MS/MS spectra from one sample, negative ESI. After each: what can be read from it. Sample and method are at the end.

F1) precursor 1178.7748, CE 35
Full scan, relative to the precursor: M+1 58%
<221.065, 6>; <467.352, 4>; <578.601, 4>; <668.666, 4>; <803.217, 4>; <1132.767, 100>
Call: Tentative composition C61H112NO20-. Likely class: Sphingolipids. Estimated probability 0.86. Retention 8.7 min.
Fragment ions: 221.065: C8H13O7-; 467.352: C31H47O3-; 668.666: C46H86NO-; 1132.767: C60H110NO18- loss of CH2O2

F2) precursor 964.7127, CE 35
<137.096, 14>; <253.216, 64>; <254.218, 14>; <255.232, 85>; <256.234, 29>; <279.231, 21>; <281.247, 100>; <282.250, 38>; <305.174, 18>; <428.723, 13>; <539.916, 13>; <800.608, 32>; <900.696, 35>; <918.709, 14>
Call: Precursor loses CH2O2 to 918.709, CH2O2 + H2O to 900.696. Retention 8.8 min.

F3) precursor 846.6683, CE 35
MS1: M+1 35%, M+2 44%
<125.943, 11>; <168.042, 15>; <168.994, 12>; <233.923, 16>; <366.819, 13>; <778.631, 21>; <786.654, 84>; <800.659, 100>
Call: Probably HexCer 40:0;O3, C46H91NO9, as [M+HCOO]-. This scan alone may not settle the call. Estimated probability 0.89. Retention 8.9 min.
Fragment ions: 800.659: C46H90NO9- loss of CH2O2

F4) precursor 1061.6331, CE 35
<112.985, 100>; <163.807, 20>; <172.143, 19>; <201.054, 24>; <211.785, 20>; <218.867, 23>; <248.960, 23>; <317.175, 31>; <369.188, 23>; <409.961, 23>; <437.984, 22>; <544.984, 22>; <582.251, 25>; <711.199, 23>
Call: No confident match or formula. The spectrum may be mixed. Retention 8.9 min.

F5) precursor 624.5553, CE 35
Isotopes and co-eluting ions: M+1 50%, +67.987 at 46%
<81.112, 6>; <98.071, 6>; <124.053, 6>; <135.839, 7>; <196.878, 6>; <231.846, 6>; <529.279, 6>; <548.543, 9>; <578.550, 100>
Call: Tentative composition C38H74NO5-. Likely class: Sphingolipids. Estimated probability 0.75. Retention 9.0 min.
Fragment ions: 548.543: C36H70NO2- loss of C2H4O3; 578.550: C37H72NO3- loss of CH2O2

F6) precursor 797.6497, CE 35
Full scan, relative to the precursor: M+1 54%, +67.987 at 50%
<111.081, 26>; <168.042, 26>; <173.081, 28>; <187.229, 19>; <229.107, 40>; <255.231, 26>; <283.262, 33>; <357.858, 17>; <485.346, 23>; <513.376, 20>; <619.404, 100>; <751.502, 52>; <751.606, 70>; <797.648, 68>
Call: Composition C46H90N2O6P-; not identified further. This ion alone may not settle the call. Retention 9.0 min.

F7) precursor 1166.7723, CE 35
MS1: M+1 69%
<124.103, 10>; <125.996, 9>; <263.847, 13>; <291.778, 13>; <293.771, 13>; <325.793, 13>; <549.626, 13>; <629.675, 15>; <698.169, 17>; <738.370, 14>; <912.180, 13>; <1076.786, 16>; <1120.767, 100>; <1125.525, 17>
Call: Tentative composition C60H112NO20-. This scan alone may not settle the call. Some main peaks are unassigned, so the spectrum may be mixed. Retention 9.0 min.

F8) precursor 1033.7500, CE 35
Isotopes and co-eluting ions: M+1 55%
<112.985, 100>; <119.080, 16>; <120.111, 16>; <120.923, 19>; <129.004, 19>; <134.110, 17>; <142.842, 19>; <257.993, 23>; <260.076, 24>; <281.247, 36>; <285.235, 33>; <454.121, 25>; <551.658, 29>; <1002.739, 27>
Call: Tentative composition C60H105O13-. This ion alone may not settle the call. Some main peaks are unassigned, so the spectrum may be mixed. Retention 9.1 min.

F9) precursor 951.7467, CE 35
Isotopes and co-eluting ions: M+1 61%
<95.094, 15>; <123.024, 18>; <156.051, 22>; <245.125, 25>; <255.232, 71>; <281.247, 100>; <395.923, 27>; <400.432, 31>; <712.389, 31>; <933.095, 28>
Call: Tentative composition C56H101O11-. Retention 9.1 min.

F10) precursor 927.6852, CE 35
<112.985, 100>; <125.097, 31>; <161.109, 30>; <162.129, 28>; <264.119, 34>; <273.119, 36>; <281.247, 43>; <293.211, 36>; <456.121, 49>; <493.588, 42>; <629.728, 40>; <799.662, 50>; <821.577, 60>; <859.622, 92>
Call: Precursor loses C5H8 to 859.622. The spectrum may be mixed. Retention 9.2 min.

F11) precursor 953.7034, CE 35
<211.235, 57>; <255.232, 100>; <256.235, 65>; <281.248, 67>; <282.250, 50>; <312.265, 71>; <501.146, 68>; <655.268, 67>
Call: Tentative composition C58H97O10-. This ion alone may not settle the call. Retention 9.2 min.

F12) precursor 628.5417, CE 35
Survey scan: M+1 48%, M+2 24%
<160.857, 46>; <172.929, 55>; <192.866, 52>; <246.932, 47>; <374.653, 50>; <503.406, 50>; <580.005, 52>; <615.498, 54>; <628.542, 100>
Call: Reads as inorganic or metal-containing ion. Estimated probability 0.65. Retention 9.3 min.

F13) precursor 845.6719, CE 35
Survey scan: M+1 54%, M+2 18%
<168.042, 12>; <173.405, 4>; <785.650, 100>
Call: Likely formula C46H93N2O6P ([M+HCOO]-, ion C47H94N2O8P-). Likely class: Sphingolipids. Estimated probability 0.91. Retention 9.3 min.
Fragment ions: 168.042: C4H11NO4P-; 785.650: C45H90N2O6P- loss of C2H4O2

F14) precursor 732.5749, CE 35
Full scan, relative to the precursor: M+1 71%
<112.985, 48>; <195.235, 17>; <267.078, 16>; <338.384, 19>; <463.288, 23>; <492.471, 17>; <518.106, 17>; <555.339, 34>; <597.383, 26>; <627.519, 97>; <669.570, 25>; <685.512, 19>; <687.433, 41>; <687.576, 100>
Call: Tentative composition C42H79NNaO7-. This ion alone may not settle the call. Estimated probability 0.52. Retention 9.3 min.
Fragment ions: 112.985: C2H2NaO4-; 492.471: C30H63NNaO2-; 669.570: C40H77O7- loss of C2H2NNa

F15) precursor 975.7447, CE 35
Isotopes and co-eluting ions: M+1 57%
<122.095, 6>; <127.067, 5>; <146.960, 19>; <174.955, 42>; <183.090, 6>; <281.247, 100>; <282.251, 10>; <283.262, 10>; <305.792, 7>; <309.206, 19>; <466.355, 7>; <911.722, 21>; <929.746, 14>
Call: Tentative composition C58H101O11-. The selected precursor is its M+2 isotope peak. Estimated probability 0.75. Retention 9.4 min.

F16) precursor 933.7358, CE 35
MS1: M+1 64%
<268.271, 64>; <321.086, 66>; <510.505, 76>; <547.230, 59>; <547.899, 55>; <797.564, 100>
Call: Tentative composition C56H101O10-. This scan alone may not settle the call. Some main peaks are unassigned, so the spectrum may be mixed. Retention 9.4 min.

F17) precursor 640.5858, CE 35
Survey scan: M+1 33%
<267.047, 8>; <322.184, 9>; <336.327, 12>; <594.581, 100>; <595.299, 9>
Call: Tentative composition C39H78NO5-. Likely class: Sphingolipids. Estimated probability 0.89. Retention 9.5 min.
Fragment ions: 336.327: C22H42NO-; 594.581: C38H76NO3- loss of CH2O2

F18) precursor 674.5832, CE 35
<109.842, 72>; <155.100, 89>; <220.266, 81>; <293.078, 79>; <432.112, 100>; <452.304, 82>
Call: Tentative composition C40H81ClNO4-. This ion alone may not settle the call. Some main peaks are unassigned, so the spectrum may be mixed. Retention 9.6 min.

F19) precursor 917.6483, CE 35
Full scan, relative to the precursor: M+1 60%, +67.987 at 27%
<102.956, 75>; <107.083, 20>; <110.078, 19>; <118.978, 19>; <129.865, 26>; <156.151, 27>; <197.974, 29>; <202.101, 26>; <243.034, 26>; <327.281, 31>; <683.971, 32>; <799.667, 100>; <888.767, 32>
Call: Tentative composition C48H96ClN2NaO8P-. This ion alone may not settle the call. Estimated probability 0.52. Retention 9.6 min.

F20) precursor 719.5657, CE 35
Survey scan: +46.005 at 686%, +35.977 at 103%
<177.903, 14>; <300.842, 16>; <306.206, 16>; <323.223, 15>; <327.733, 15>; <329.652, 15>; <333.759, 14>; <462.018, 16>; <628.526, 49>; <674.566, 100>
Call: Unassigned. Retention 9.7 min.

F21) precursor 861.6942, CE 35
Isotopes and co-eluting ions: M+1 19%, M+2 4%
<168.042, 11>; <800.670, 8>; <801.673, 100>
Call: Tentatively the lipid SM 42:1;O2 (C47H95N2O6P, [M+HCOO]-). The selected precursor is its M+2 isotope peak. Estimated probability 0.68. Retention 9.7 min.

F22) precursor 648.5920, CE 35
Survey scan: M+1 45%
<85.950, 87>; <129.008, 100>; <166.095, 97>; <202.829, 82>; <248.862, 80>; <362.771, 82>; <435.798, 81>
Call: Reads as inorganic or metal-containing ion. Estimated probability 0.65. Retention 9.7 min.

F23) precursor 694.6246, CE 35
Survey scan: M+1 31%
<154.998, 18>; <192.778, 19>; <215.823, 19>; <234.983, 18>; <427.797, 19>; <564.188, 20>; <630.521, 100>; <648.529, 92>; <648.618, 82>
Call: Tentative composition C43H82NO5-. The selected precursor is its M+2 isotope peak. Retention 9.7 min.

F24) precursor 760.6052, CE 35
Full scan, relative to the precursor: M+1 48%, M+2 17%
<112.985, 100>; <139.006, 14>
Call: Tentatively the lipid Cer 42:2;O2 (C42H81NO3, [M+CF3COO]-). This ion alone may not settle the call. Estimated probability 0.69. Retention 9.9 min.
Fragment ions: 112.985: C2F3O2-

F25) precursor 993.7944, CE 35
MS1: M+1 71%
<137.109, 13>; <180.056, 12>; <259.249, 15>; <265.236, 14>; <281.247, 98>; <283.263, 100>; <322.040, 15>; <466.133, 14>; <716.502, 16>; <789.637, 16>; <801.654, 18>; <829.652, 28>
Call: Tentative composition C66H105O6-. Retention 9.9 min.
Fragment ions: 281.247: C18H33O2-; 283.263: C18H35O2-; 789.637: C52H85O5-; 801.654: C57H85O2-

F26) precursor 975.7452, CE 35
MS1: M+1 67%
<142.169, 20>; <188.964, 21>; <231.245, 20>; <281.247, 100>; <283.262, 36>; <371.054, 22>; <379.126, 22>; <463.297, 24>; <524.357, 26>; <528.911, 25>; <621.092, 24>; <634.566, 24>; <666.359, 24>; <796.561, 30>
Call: Tentative composition C65H99O6-. This scan alone may not settle the call. Some main peaks are unassigned, so the spectrum may be mixed. Retention 10.0 min.

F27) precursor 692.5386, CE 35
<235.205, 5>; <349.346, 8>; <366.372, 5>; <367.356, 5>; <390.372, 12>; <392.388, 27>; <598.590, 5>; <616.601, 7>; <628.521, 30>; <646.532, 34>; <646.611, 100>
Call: Reads as inorganic or metal-containing ion. This scan alone may not settle the call. Estimated probability 0.78. The spectrum may be mixed. Retention 10.0 min.

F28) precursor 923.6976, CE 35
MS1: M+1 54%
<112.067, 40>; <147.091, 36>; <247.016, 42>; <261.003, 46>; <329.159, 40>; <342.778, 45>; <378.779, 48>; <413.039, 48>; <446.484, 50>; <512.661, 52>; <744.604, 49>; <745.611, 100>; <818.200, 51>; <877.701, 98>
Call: Tentative composition C61H93O6-. The selected precursor is its M+2 isotope peak. Retention 10.1 min.

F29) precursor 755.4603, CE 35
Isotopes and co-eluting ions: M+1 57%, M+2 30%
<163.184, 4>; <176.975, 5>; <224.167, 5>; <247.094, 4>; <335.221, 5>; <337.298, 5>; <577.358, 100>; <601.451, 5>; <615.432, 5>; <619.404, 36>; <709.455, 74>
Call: Precursor loses CH2O2 to 709.455. Ranked ion formulas (unconfirmed): C39H68N2O10P-, score 0.13. Retention 10.3 min.

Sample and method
Sample origin: Homo sapiens
Instrument: Obitrap ID-X Tribrid
Decomposition stage: Fresh
Time: 2-10 days (fresh, pre-placement)
Method: HILIC, negative ESI, metabolomics
Clinical group: deceased body donor
Material: tibial bone
Title: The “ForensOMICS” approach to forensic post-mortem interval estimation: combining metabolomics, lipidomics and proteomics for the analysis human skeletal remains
